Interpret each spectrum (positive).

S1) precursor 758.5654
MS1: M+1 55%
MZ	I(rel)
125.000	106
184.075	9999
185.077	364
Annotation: Tentatively the lipid PC 34:2 (C42H80NO8P, [M+H]+). Estimated probability 0.54. Observed at 296 s. Collision energy 20.
Peak assignments: 184.075 = C12H10NO+

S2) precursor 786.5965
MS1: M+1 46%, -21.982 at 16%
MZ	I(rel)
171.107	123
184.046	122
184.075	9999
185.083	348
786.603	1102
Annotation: Best ion formula, uncertain: C44H85NO8P+. Estimated probability 0.88. Observed at 296 s. Collision energy 20.
Peak assignments: 184.075 = C12H10NO+; 786.603 = C44H85NO8P+ (precursor)

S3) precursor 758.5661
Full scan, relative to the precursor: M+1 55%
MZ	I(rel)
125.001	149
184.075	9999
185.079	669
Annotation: Tentatively the lipid PC 34:2 (C42H80NO8P, [M+H]+). Estimated probability 0.54. Observed at 296 s. Collision energy 20.
Peak assignments: 184.075 = C12H10NO+

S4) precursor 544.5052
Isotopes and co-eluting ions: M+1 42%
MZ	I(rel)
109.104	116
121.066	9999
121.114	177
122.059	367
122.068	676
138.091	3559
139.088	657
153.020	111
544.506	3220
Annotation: Ion formula C36H66NO2+; adduct and structure open. A better scan would help confirm this. Observed at 297 s. Collision energy 20.

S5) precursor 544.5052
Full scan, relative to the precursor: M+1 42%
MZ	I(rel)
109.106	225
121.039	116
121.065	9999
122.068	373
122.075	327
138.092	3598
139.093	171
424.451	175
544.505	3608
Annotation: Tentatively N-[2-(4-hydroxyphenyl)ethyl]octacosanamide, CCCCCCCCCCCCCCCCCCCCCCCCCCCC(=O)NCCc1ccc(O)cc1 or a related isomer (C36H65NO2, [M+H]+). Estimated probability 0.56. Observed at 298 s. Collision energy 20.
Structure candidates for C36H65NO2 [M+H]+, most likely first: N-[2-(4-hydroxyphenyl)ethyl]octacosanamide, CCCCCCCCCCCCCCCCCCCCCCCCCCCC(=O)NCCc1ccc(O)cc1: 0.56; other: 0.44
Peak assignments: 121.065 = C8H9O+; 138.092 = C8H12NO+; 544.505 = C36H66NO2+ (precursor)

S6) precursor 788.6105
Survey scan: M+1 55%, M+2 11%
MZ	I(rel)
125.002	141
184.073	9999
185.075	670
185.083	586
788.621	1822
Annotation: Likely formula C44H86NO8P ([M+H]+, ion C44H87NO8P+). A better scan would help confirm this. Estimated probability 0.88. Observed at 298 s. Collision energy 20.
Peak assignments: 184.073 = C5H15NO4P+; 788.621 = C44H87NO8P+ (precursor)

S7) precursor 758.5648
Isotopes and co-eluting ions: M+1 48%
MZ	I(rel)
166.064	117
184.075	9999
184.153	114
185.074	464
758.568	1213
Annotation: Likely formula C42H80NO8P ([M+H]+, ion C42H81NO8P+). Estimated probability 0.94. Observed at 298 s. Collision energy 20.
Peak assignments: 184.075 = C12H10NO+; 758.568 = C42H81NO8P+ (precursor)

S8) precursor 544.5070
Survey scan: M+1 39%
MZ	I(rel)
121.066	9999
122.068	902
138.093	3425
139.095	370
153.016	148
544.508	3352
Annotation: Ion formula C36H66NO2+; adduct and structure open. A better scan would help confirm this. Observed at 298 s. Collision energy 20.

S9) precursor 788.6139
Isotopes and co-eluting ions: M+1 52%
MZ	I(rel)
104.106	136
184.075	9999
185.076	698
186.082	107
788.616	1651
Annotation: Likely formula C44H86NO8P ([M+H]+, ion C44H87NO8P+). A better scan would help confirm this. Estimated probability 0.91. Observed at 300 s. Collision energy 20.
Peak assignments: 184.075 = C12H10NO+; 788.616 = C44H87NO8P+ (precursor)

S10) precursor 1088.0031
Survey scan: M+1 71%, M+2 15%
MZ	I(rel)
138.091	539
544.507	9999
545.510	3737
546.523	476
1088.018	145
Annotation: Best ion formula, uncertain: C72H131N2O4+. This ion alone may not settle the call. Much of the strong signal is not assigned to this ion. Observed at 300 s. Collision energy 20.

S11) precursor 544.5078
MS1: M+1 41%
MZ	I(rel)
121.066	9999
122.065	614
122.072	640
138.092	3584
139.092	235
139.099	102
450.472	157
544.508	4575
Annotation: Ion formula C36H66NO2+; adduct and structure open. A better scan would help confirm this. Observed at 300 s. Collision energy 20.

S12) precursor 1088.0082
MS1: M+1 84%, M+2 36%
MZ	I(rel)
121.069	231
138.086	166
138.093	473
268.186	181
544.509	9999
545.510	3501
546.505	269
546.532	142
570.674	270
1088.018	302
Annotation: Best ion formula, uncertain: C72H131N2O4+. This ion alone may not settle the call. Much of the strong signal is not assigned to this ion. Observed at 301 s. Collision energy 20.

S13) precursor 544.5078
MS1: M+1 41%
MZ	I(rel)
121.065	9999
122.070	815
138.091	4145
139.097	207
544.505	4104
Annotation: Tentatively N-[2-(4-hydroxyphenyl)ethyl]octacosanamide, CCCCCCCCCCCCCCCCCCCCCCCCCCCC(=O)NCCc1ccc(O)cc1 or a related isomer (C36H65NO2, [M+H]+). Estimated probability 0.56. Observed at 301 s. Collision energy 20.
Structure candidates for C36H65NO2 [M+H]+, most likely first: N-[2-(4-hydroxyphenyl)ethyl]octacosanamide, CCCCCCCCCCCCCCCCCCCCCCCCCCCC(=O)NCCc1ccc(O)cc1: 0.56; other: 0.44
Peak assignments: 121.065 = C8H9O+; 138.091 = C8H12NO+; 544.505 = C36H66NO2+ (precursor)

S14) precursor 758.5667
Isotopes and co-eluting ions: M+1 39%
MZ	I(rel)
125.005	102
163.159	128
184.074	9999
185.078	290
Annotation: Likely formula C42H80NO8P ([M+H]+, ion C42H81NO8P+). Estimated probability 0.90. Observed at 301 s. Collision energy 20.
Peak assignments: 184.074 = C5H15NO4P+

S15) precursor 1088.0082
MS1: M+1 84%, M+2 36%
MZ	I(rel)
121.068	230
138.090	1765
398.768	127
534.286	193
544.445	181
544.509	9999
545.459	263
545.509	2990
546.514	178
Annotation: Best ion formula, uncertain: C72H131N2O4+. This ion alone may not settle the call. Much of the strong signal is not assigned to this ion. Observed at 302 s. Collision energy 20.

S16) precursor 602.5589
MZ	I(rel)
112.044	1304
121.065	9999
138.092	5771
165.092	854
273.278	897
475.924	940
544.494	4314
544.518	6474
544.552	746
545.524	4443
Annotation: Small ions: 165.092 C10H13O2+. Observed at 302 s. Collision energy 20.

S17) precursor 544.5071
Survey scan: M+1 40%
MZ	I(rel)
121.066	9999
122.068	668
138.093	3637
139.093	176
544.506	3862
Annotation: Ion formula C36H66NO2+; adduct and structure open. A better scan would help confirm this. Observed at 302 s. Collision energy 20.

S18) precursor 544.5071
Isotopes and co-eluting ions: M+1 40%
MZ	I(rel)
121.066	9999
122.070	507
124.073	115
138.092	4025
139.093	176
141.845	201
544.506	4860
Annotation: Tentatively N-[2-(4-hydroxyphenyl)ethyl]octacosanamide, CCCCCCCCCCCCCCCCCCCCCCCCCCCC(=O)NCCc1ccc(O)cc1 or a related isomer (C36H65NO2, [M+H]+). Estimated probability 0.56. Observed at 303 s. Collision energy 20.
Structure candidates for C36H65NO2 [M+H]+, most likely first: N-[2-(4-hydroxyphenyl)ethyl]octacosanamide, CCCCCCCCCCCCCCCCCCCCCCCCCCCC(=O)NCCc1ccc(O)cc1: 0.56; other: 0.44
Peak assignments: 121.066 = C8H9O+; 138.092 = C8H12NO+; 544.506 = C36H66NO2+ (precursor)

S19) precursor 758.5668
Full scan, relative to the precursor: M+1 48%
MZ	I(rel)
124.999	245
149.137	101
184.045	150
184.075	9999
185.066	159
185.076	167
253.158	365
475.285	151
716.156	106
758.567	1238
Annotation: Tentatively the lipid PC 34:2 (C42H80NO8P, [M+H]+). Estimated probability 0.54. Observed at 303 s. Collision energy 20.
Peak assignments: 184.075 = C12H10NO+; 758.567 = C42H81NO8P+ (precursor)

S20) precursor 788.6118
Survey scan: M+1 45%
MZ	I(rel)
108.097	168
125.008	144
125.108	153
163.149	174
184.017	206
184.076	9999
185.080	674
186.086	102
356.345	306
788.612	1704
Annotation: Likely the lipid PC 36:1 (C44H86NO8P, [M+H]+). Estimated probability 0.85. Observed at 304 s. Collision energy 20.
Peak assignments: 184.076 = C12H10NO+; 788.612 = C44H87NO8P+ (precursor)

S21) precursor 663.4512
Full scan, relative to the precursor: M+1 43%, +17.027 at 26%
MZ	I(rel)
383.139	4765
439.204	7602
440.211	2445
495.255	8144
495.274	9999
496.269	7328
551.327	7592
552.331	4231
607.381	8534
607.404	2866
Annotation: Ion formula C42H64O4P+; adduct and structure open. Observed at 304 s. Collision energy 20.

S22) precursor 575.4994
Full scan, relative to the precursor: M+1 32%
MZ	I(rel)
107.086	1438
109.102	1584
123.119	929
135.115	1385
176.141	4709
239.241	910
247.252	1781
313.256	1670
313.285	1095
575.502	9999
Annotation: Best ion formula, uncertain: C37H67O4+. A better scan would help confirm this. Observed at 305 s. Collision energy 20.

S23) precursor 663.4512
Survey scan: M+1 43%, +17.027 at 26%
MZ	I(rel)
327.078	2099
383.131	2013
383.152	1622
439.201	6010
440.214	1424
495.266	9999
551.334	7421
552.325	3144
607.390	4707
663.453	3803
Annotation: [M+H]+ of C42H63O4P, probably Tris(2,4-di-tert-butylphenyl)phosphate, CC(C)(C)c1ccc(OP(=O)(Oc2ccc(C(C)(C)C)cc2C(C)(C)C)Oc2ccc(C(C)(C)C)cc2C(C)(C)C)c(C(C)(C)C)c1. Likely class: Organic phosphoric acids and derivatives. Estimated probability 0.80. Observed at 305 s. Collision energy 20.
Structure candidates for C42H63O4P [M+H]+, most likely first: Tris(2,4-di-tert-butylphenyl)phosphate, CC(C)(C)c1ccc(OP(=O)(Oc2ccc(C(C)(C)C)cc2C(C)(C)C)Oc2ccc(C(C)(C)C)cc2C(C)(C)C)c(C(C)(C)C)c1: 0.80; other: 0.20
Peak assignments: 327.078 = C18H16O4P+; 439.201 = C26H32O4P+; 440.214 = C26H33O4P+•; 495.266 = C30H40O4P+; 607.390 = C38H56O4P+; 663.453 = C42H64O4P+ (precursor)

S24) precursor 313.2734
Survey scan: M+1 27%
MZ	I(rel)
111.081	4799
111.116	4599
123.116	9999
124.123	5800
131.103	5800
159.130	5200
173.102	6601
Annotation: Ion formula C19H37O3+; adduct and structure open. Possibly formed in the source. Much of the strong signal is not assigned to this ion. Observed at 305 s. Collision energy 20.

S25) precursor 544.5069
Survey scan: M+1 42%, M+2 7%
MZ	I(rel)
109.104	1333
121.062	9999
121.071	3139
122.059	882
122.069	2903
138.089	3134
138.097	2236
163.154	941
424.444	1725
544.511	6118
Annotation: Ion formula C36H66NO2+; adduct and structure open. A better scan would help confirm this. Much of the strong signal is not assigned to this ion. Observed at 305 s. Collision energy 20.

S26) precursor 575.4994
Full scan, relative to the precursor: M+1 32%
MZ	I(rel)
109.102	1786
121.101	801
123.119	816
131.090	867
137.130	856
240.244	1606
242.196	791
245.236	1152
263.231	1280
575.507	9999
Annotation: Best ion formula, uncertain: C37H67O4+. A better scan would help confirm this. Observed at 305 s. Collision energy 20.

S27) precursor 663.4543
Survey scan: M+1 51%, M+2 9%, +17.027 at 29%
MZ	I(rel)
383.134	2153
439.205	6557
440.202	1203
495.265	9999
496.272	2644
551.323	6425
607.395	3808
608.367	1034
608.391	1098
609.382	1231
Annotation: Likely Tris(2,4-di-tert-butylphenyl)phosphate, CC(C)(C)c1ccc(OP(=O)(Oc2ccc(C(C)(C)C)cc2C(C)(C)C)Oc2ccc(C(C)(C)C)cc2C(C)(C)C)c(C(C)(C)C)c1 or a close isomer (C42H63O4P, [M+H]+). A better scan would help confirm this. Estimated probability 0.72. Observed at 306 s. Collision energy 20.
Structure candidates for C42H63O4P [M+H]+, most likely first: Tris(2,4-di-tert-butylphenyl)phosphate, CC(C)(C)c1ccc(OP(=O)(Oc2ccc(C(C)(C)C)cc2C(C)(C)C)Oc2ccc(C(C)(C)C)cc2C(C)(C)C)c(C(C)(C)C)c1: 0.26; tris(2,6-ditert-butylphenyl) phosphate, CC(C)(C)c1cccc(C(C)(C)C)c1OP(=O)(Oc1c(C(C)(C)C)cccc1C(C)(C)C)Oc1c(C(C)(C)C)cccc1C(C)(C)C: 0.03; other: 0.71
Peak assignments: 439.205 = C26H32O4P+; 495.265 = C30H40O4P+; 496.272 = C30H41O4P+•

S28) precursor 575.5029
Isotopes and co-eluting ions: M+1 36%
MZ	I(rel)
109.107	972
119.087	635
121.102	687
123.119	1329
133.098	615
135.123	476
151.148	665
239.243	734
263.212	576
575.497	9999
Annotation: Small ions: 151.148 C11H19+. Observed at 306 s. Collision energy 20.

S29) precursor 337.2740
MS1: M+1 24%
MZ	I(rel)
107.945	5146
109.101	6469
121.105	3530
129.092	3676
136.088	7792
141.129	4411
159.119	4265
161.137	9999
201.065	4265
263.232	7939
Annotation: Best ion formula, uncertain: C21H37O3+. Possibly formed in the source. Much of the strong signal is not assigned to this ion. Observed at 307 s. Collision energy 20.

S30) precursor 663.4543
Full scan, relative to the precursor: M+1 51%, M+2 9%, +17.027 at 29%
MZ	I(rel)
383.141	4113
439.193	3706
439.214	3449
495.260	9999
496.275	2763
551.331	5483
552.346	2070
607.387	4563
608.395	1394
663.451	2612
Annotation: Ion formula C42H64O4P+; adduct and structure open. A better scan would help confirm this. Observed at 307 s. Collision energy 20.

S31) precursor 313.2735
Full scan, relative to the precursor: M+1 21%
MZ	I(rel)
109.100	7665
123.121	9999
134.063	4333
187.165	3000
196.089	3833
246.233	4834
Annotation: Ion formula C19H37O3+; adduct and structure open. Possibly formed in the source. Much of the strong signal is not assigned to this ion. Observed at 307 s. Collision energy 20.

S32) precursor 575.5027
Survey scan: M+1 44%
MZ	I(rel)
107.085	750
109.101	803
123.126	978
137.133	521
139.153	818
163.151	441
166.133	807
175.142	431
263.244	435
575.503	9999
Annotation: Best ion formula, uncertain: C37H67O4+. A better scan would help confirm this. Observed at 308 s. Collision energy 20.

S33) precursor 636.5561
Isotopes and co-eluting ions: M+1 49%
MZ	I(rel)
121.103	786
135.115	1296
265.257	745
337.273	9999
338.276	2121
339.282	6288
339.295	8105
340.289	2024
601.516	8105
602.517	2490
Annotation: Ion formula C39H74NO5+; adduct and structure open. A better scan would help confirm this. Observed at 308 s. Collision energy 20.

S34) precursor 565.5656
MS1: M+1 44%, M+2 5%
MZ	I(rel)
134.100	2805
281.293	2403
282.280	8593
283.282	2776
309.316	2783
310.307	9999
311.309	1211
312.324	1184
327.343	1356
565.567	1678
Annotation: Ion formula C36H73N2O2+; adduct and structure open. A better scan would help confirm this. Observed at 309 s. Collision energy 20.

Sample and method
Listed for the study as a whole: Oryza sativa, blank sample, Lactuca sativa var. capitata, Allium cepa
Mass spectrometer: Waters Xevo G2 Q-Tof
Run details: tissue: leaf, stem; organism: Glehnia littoralis
Project: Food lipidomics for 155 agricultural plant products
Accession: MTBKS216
